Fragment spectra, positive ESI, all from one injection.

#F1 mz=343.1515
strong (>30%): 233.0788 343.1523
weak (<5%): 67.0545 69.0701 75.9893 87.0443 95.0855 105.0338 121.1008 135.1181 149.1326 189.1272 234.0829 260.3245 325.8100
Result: C18H24NaO5+; most likely C18H24O5 as [M+Na]+. No structure assigned. (p = 0.79). Eluted at 355 s.
Peak formulas, by exact mass: 343.1523 = precursor; 233.0788 = C11H14NaO4+; 189.1272 = C13H17O+
Candidates for C18H24O5 [M+Na]+, with the chance of each: 0.07 COc1cc(C=CCO)cc(OC)c1OC(=O)C1CCCCC1 (in silico); 0.03 O=C(Oc1cocc1OC(=O)C1CCCCC1)C1CCCCC1 (in silico); 0.90 something else

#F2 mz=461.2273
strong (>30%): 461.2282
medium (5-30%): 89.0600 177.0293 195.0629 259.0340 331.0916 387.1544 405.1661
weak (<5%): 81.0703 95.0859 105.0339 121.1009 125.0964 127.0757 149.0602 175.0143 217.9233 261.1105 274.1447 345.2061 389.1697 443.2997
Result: C20H39NaO8P+; most likely C20H39O8P as [M+Na]+. No structure assigned. Another ion of the same compound would help confirm this. (p = 0.72). Eluted at 355 s.
Peak formulas, by exact mass: 461.2282 = precursor; 405.1661 = C16H31NaO8P+ loss of C4H8; 389.1697 = C16H31NaO7P+ loss of C4H8O; 387.1544 = C16H29NaO7P+ loss of C4H10O; 331.0916 = C12H21NaO7P+; 261.1105 = C8H22O7P+; 259.0340 = C8H13NaO6P+; 195.0629 = C8H12NaO4+; 177.0293 = C4H11NaO4P+; 149.0602 = C9H9O2+; 127.0757 = C7H11O2+; 125.0964 = C8H13O+; 121.1009 = C9H13+; 105.0339 = C7H5O+; 95.0859 = C7H11+; 89.0600 = C4H9O2+; 81.0703 = C6H9+

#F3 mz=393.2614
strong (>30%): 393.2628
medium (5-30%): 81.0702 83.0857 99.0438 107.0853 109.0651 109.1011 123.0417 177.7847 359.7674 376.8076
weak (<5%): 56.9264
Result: Ion formula probably C21H38NaO5+. Another ion of the same compound would help confirm this. (p = 0.60). Eluted at 355 s.
Peak formulas, by exact mass: 393.2628 = precursor; 123.0417 = C5H8NaO2+; 109.1011 = C8H13+; 109.0651 = C7H9O+; 107.0853 = C8H11+; 99.0438 = C5H7O2+; 83.0857 = C6H11+; 81.0702 = C6H9+

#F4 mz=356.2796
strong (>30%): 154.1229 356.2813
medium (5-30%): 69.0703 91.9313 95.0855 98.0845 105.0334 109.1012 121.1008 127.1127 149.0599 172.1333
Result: Ion formula probably C20H38NO4+. (p = 0.73). Eluted at 356 s.
Peak formulas, by exact mass: 356.2813 = precursor; 172.1333 = C9H18NO2+; 154.1229 = C9H16NO+; 149.0599 = C9H9O2+; 127.1127 = C8H15O+; 121.1008 = C9H13+; 109.1012 = C8H13+; 105.0334 = C7H5O+; 95.0855 = C7H11+; 69.0703 = C5H9+
Candidates for C20H34O4 [M+NH4]+, with the chance of each: 0.26 Nuapapuin a methyl ester, COC(=O)C(C)C1CCC(C)(CCC2=C(C)CCCC2(C)C)OO1; 0.09 Nuapapuin b, C=C1CCCC(C)(C)C1CCC1(C)CCC(C(C)C(=O)OC)OO1; 0.65 something else

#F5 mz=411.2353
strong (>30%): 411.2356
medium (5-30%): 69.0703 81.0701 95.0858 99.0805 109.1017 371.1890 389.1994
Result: Ion formula probably C20H36NaO7+. A better scan would help confirm this. (p = 0.80). Eluted at 356 s.
Peak formulas, by exact mass: 411.2356 = precursor; 109.1017 = C8H13+; 99.0805 = C6H11O+; 95.0858 = C7H11+; 81.0701 = C6H9+; 69.0703 = C5H9+

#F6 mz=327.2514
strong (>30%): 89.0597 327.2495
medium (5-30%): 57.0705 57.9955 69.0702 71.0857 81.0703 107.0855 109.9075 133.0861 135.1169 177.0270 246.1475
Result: Ranked ion formulas (unconfirmed): C19H35O4+ (75% of fragment height). Low-mass fragments fit 135.1169 C10H15+, 133.0861 C6H13O3+, 107.0855 C8H11+, 89.0597 C4H9O2+, 81.0703 C6H9+, 71.0857 C5H11+, 69.0702 C5H9+, 57.0705 C4H9+. Eluted at 357 s.

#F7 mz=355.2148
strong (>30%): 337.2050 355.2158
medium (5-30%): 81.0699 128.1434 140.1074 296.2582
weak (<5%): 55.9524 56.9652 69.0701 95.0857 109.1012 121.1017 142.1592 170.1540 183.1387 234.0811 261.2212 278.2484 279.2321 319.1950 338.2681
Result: Precursor loses H2O to 337.2050, 2 H2O to 319.1950. Low-mass fragments fit 142.1592 C9H20N+, 140.1074 C8H14NO+, 128.1434 C8H18N+, 109.1012 C8H13+, 95.0857 C7H11+, 81.0699 C6H9+, 69.0701 C5H9+. Eluted at 358 s.

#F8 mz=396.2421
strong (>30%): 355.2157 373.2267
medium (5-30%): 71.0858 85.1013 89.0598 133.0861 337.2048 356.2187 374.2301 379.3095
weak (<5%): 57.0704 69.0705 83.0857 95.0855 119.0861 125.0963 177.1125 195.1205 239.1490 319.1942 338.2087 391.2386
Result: Low-mass fragments fit 133.0861 C6H13O3+, 89.0598 C4H9O2+, 85.1013 C6H13+, 71.0858 C5H11+. Eluted at 359 s.

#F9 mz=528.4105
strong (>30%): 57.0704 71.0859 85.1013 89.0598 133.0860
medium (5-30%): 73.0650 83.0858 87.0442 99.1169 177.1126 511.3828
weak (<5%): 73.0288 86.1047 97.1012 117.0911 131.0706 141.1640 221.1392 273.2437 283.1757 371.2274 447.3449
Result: [M+NH4]+ of C26H54O9; probably CCCCCCCCCCOCCOCCOCCOCCOCCOCCOCCOCCO or a near isomer. (p = 0.71). Eluted at 361 s.
Peak formulas, by exact mass: 511.3828 = C26H55O9+ loss of NH3; 371.2274 = C16H35O9+; 177.1126 = C8H17O4+; 141.1640 = C10H21+; 133.0860 = C6H13O3+; 117.0911 = C6H13O2+; 99.1169 = C7H15+; 89.0598 = C4H9O2+; 87.0442 = C4H7O2+; 85.1013 = C6H13+; 83.0858 = C6H11+; 73.0650 = C4H9O+; 71.0859 = C5H11+; 57.0704 = C4H9+
Candidates for C26H54O9 [M+NH4]+, with the chance of each: 0.71 CCCCCCCCCCOCCOCCOCCOCCOCCOCCOCCOCCO; 0.29 something else

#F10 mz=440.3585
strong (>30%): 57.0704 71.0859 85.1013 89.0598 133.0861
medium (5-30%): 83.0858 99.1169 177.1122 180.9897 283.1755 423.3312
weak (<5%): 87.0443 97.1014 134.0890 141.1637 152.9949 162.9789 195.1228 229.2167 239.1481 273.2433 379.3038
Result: [M+NH4]+ of C22H46O7; a weak lead is CCCCCCCCCCOCCOCCOCCOCCOCCOCCO or something close to it. Class: Organooxygen compounds. (p = 0.64). Eluted at 361 s.
Peak formulas, by exact mass: 423.3312 = C22H47O7+ loss of NH3; 283.1755 = C12H27O7+; 195.1228 = C8H19O5+; 177.1122 = C8H17O4+; 141.1637 = C10H21+; 133.0861 = C6H13O3+; 99.1169 = C7H15+; 89.0598 = C4H9O2+; 87.0443 = C4H7O2+; 85.1013 = C6H13+; 83.0858 = C6H11+; 71.0859 = C5H11+; 57.0704 = C4H9+
Candidates for C22H46O7 [M+NH4]+, with the chance of each: 0.64 CCCCCCCCCCOCCOCCOCCOCCOCCOCCO; 0.06 CC(C)CCCCCCCOCCOCCOCCOCCOCCOCCO; 0.30 something else

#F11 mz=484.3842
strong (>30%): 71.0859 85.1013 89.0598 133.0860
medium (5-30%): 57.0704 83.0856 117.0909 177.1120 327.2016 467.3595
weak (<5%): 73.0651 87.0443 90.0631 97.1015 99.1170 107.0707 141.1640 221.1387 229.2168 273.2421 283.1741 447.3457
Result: [M+NH4]+ of C24H50O8; a weak lead is CCCCCCCCCCOCCOCCOCCOCCOCCOCCOCCO or something close to it. Class: Organooxygen compounds. (p = 0.68). Eluted at 362 s.
Peak formulas, by exact mass: 467.3595 = C24H51O8+ loss of NH3; 327.2016 = C14H31O8+; 177.1120 = C8H17O4+; 133.0860 = C6H13O3+; 117.0909 = C6H13O2+; 89.0598 = C4H9O2+; 85.1013 = C6H13+; 83.0856 = C6H11+; 73.0651 = C4H9O+; 71.0859 = C5H11+; 57.0704 = C4H9+
Candidates for C24H50O8 [M+NH4]+, with the chance of each: 0.68 CCCCCCCCCCOCCOCCOCCOCCOCCOCCOCCO; 0.32 something else

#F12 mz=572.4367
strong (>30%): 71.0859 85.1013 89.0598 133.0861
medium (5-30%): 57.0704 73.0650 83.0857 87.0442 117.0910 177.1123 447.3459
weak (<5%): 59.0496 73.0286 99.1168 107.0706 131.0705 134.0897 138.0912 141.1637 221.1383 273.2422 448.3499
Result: [M+NH4]+ of C28H58O10; a weak lead is CCCCCCCCCCOCCOCCOCCOCCOCCOCCOCCOCCOCCO or something close to it. Class: Organooxygen compounds. (p = 0.54). Eluted at 362 s.
Peak formulas, by exact mass: 177.1123 = C8H17O4+; 133.0861 = C6H13O3+; 117.0910 = C6H13O2+; 89.0598 = C4H9O2+; 87.0442 = C4H7O2+; 85.1013 = C6H13+; 83.0857 = C6H11+; 73.0650 = C4H9O+; 71.0859 = C5H11+; 57.0704 = C4H9+
Candidates for C28H58O10 [M+NH4]+, with the chance of each: 0.54 CCCCCCCCCCOCCOCCOCCOCCOCCOCCOCCOCCOCCO; 0.04 CC(C)CCCCCCCOCCOCCOCCOCCOCCOCCOCCOCCOCCO; 0.42 something else

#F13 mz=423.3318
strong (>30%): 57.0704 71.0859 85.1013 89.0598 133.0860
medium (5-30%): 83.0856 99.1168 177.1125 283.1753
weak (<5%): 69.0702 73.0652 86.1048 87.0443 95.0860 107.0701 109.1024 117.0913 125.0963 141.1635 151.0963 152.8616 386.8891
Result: [M+H]+ of C22H46O7; a weak lead is CCCCCCCCCCOCCOCCOCCOCCOCCOCCO or something close to it. Class: Organooxygen compounds. (p = 0.60). Eluted at 362 s.
Peak formulas, by exact mass: 283.1753 = C12H27O7+; 177.1125 = C8H17O4+; 133.0860 = C6H13O3+; 99.1168 = C7H15+; 89.0598 = C4H9O2+; 85.1013 = C6H13+; 83.0856 = C6H11+; 71.0859 = C5H11+; 57.0704 = C4H9+
Candidates for C22H46O7 [M+H]+, with the chance of each: 0.60 CCCCCCCCCCOCCOCCOCCOCCOCCOCCO; 0.40 something else

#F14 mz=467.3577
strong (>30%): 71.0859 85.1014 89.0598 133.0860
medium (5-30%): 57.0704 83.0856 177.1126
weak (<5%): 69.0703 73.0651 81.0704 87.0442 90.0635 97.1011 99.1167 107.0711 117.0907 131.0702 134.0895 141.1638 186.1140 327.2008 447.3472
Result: [M+H]+ of C24H50O8; a weak lead is CCCCCCCCCCOCCOCCOCCOCCOCCOCCOCCO or something close to it. Class: Organooxygen compounds. (p = 0.56). Eluted at 362 s.
Peak formulas, by exact mass: 177.1126 = C8H17O4+; 133.0860 = C6H13O3+; 89.0598 = C4H9O2+; 85.1014 = C6H13+; 83.0856 = C6H11+; 71.0859 = C5H11+; 57.0704 = C4H9+
Candidates for C24H50O8 [M+H]+, with the chance of each: 0.56 CCCCCCCCCCOCCOCCOCCOCCOCCOCCOCCO; 0.44 something else

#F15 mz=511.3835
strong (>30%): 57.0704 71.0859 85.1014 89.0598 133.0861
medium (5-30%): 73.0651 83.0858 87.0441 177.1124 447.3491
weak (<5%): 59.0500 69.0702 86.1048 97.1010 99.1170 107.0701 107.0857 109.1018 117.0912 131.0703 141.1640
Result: [M+H]+ of C26H54O9; a weak lead is CCCCCCCCCCOCCOCCOCCOCCOCCOCCOCCOCCO or something close to it. Class: Organooxygen compounds. (p = 0.62). Eluted at 363 s.
Peak formulas, by exact mass: 177.1124 = C8H17O4+; 133.0861 = C6H13O3+; 117.0912 = C6H13O2+; 99.1170 = C7H15+; 89.0598 = C4H9O2+; 87.0441 = C4H7O2+; 85.1014 = C6H13+; 83.0858 = C6H11+; 73.0651 = C4H9O+; 71.0859 = C5H11+; 57.0704 = C4H9+
Candidates for C26H54O9 [M+H]+, with the chance of each: 0.62 CCCCCCCCCCOCCOCCOCCOCCOCCOCCOCCOCCO; 0.38 something else

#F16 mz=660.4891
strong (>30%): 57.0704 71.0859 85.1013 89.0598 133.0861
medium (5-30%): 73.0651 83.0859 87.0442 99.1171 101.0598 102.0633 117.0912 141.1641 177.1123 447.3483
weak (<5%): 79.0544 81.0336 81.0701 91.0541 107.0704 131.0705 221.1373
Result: [M+NH4]+ of C32H66O12; a weak lead is CCCCCCCCCCOCCOCCOCCOCCOCCOCCOCCOCCOCCOCCOCCO or something close to it. Class: Organooxygen compounds. (p = 0.60). Eluted at 363 s.
Peak formulas, by exact mass: 177.1123 = C8H17O4+; 141.1641 = C10H21+; 133.0861 = C6H13O3+; 117.0912 = C6H13O2+; 101.0598 = C5H9O2+; 99.1171 = C7H15+; 89.0598 = C4H9O2+; 87.0442 = C4H7O2+; 85.1013 = C6H13+; 83.0859 = C6H11+; 73.0651 = C4H9O+; 71.0859 = C5H11+; 57.0704 = C4H9+
Candidates for C32H66O12 [M+NH4]+, with the chance of each: 0.60 CCCCCCCCCCOCCOCCOCCOCCOCCOCCOCCOCCOCCOCCOCCO; 0.40 something else

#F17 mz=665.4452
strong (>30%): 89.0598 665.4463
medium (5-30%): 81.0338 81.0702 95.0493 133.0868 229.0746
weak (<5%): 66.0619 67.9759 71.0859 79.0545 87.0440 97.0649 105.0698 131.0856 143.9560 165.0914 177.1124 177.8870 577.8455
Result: C32H66NaO12+; most likely C32H66O12 as [M+Na]+. No structure assigned. Another ion of the same compound would help confirm this. (p = 0.90). Eluted at 364 s.
Peak formulas, by exact mass: 665.4463 = precursor; 177.1124 = C8H17O4+; 165.0914 = C10H13O2+; 133.0868 = C6H13O3+; 131.0856 = C10H11+; 105.0698 = C8H9+; 97.0649 = C6H9O+; 95.0493 = C6H7O+; 89.0598 = C4H9O2+; 87.0440 = C4H7O2+; 81.0702 = C6H9+; 81.0338 = C5H5O+; 79.0545 = C6H7+; 71.0859 = C5H11+

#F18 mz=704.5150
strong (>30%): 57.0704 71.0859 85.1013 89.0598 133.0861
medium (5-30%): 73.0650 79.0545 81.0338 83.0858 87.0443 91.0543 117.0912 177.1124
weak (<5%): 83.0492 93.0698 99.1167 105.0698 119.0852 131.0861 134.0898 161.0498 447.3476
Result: [M+NH4]+ of C34H70O13; a weak lead is CCCCCCCCCCOCCOCCOCCOCCOCCOCCOCCOCCOCCOCCOCCOCCO or something close to it. Class: Organooxygen compounds. (p = 0.57). Eluted at 364 s.
Peak formulas, by exact mass: 177.1124 = C8H17O4+; 133.0861 = C6H13O3+; 117.0912 = C6H13O2+; 91.0543 = C7H7+; 89.0598 = C4H9O2+; 87.0443 = C4H7O2+; 85.1013 = C6H13+; 83.0858 = C6H11+; 81.0338 = C5H5O+; 79.0545 = C6H7+; 73.0650 = C4H9O+; 71.0859 = C5H11+; 57.0704 = C4H9+
Candidates for C34H70O13 [M+NH4]+, with the chance of each: 0.57 CCCCCCCCCCOCCOCCOCCOCCOCCOCCOCCOCCOCCOCCOCCOCCO; 0.43 something else

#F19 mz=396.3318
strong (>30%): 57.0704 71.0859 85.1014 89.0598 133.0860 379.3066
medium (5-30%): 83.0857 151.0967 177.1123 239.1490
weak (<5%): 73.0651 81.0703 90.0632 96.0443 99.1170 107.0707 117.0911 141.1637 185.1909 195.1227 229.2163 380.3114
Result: [M+NH4]+ of C20H42O6; a weak lead is 2-[2-[2-[2-(2-decoxyethoxy)ethoxy]ethoxy]ethoxy]ethanol, CCCCCCCCCCOCCOCCOCCOCCOCCO or something close to it. Class: Organooxygen compounds. (p = 0.53). Eluted at 364 s.
Peak formulas, by exact mass: 379.3066 = C20H43O6+ loss of NH3; 239.1490 = C10H23O6+; 177.1123 = C8H17O4+; 151.0967 = C6H15O4+; 133.0860 = C6H13O3+; 99.1170 = C7H15+; 89.0598 = C4H9O2+; 85.1014 = C6H13+; 83.0857 = C6H11+; 71.0859 = C5H11+; 57.0704 = C4H9+
Candidates for C20H42O6 [M+NH4]+, with the chance of each: 0.53 2-[2-[2-[2-(2-decoxyethoxy)ethoxy]ethoxy]ethoxy]ethanol, CCCCCCCCCCOCCOCCOCCOCCOCCO; 0.06 CCCCC(C)CCCCOCCOCCOCCOCCOCCO; 0.05 CCCCCCC(C)CCOCCOCCOCCOCCOCCO; 0.04 CC(C)CCCCCCCOCCOCCOCCOCCOCCO; 0.04 CCCCCC(C)CCCOCCOCCOCCOCCOCCO; 0.28 something else

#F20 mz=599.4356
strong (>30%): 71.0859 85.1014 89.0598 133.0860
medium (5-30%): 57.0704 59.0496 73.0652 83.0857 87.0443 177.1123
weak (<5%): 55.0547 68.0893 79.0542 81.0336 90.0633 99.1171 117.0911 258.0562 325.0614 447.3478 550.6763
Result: [M+H]+ of C30H62O11; a weak lead is CCCCCCCCCCOCCOCCOCCOCCOCCOCCOCCOCCOCCOCCO or something close to it. (p = 0.60). Eluted at 364 s.
Peak formulas, by exact mass: 177.1123 = C8H17O4+; 133.0860 = C6H13O3+; 89.0598 = C4H9O2+; 87.0443 = C4H7O2+; 85.1014 = C6H13+; 83.0857 = C6H11+; 73.0652 = C4H9O+; 71.0859 = C5H11+; 59.0496 = C3H7O+; 57.0704 = C4H9+
Candidates for C30H62O11 [M+H]+, with the chance of each: 0.60 CCCCCCCCCCOCCOCCOCCOCCOCCOCCOCCOCCOCCOCCO; 0.03 CCCCCCC(CCC)OCCOCCOCCOCCOCCOCCOCCOCCOCCOCCO; 0.37 something else

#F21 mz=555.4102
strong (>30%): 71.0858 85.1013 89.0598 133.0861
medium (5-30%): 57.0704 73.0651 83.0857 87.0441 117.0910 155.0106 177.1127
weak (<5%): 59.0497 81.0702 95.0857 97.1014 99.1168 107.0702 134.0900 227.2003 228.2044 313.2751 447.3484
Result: [M+H]+ of C28H58O10; a weak lead is CCCCCCCCCCOCCOCCOCCOCCOCCOCCOCCOCCOCCO or something close to it. Class: Organooxygen compounds. (p = 0.52). Eluted at 364 s.
Peak formulas, by exact mass: 177.1127 = C8H17O4+; 133.0861 = C6H13O3+; 117.0910 = C6H13O2+; 89.0598 = C4H9O2+; 87.0441 = C4H7O2+; 85.1013 = C6H13+; 83.0857 = C6H11+; 73.0651 = C4H9O+; 71.0858 = C5H11+; 57.0704 = C4H9+
Candidates for C28H58O10 [M+H]+, with the chance of each: 0.52 CCCCCCCCCCOCCOCCOCCOCCOCCOCCOCCOCCOCCO; 0.06 CC(C)CCCCCCCOCCOCCOCCOCCOCCOCCOCCOCCOCCO; 0.42 something else

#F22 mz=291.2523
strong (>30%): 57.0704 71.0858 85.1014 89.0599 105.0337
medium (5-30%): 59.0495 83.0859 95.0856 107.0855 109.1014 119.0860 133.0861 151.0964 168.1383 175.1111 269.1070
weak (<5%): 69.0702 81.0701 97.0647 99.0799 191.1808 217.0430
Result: [M+H]+ of C16H34O4; a weak lead is 2-[2-(2-decoxyethoxy)ethoxy]ethanol, CCCCCCCCCCOCCOCCOCCO or something close to it. (p = 0.70). Eluted at 365 s.
Peak formulas, by exact mass: 151.0964 = C6H15O4+; 119.0860 = C9H11+; 109.1014 = C8H13+; 107.0855 = C8H11+; 95.0856 = C7H11+; 85.1014 = C6H13+; 83.0859 = C6H11+; 81.0701 = C6H9+; 71.0858 = C5H11+; 69.0702 = C5H9+; 59.0495 = C3H7O+; 57.0704 = C4H9+
Candidates for C16H34O4 [M+H]+, with the chance of each: 0.70 2-[2-(2-decoxyethoxy)ethoxy]ethanol, CCCCCCCCCCOCCOCCOCCO; 0.30 something else

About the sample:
Instrument: Q Exactive
Run type: blank
Method: C18 RP-UHPLC Q Exactive positive
Dataset: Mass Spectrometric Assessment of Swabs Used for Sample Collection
Keywords: Swab, metabolomics, GNPS, feces
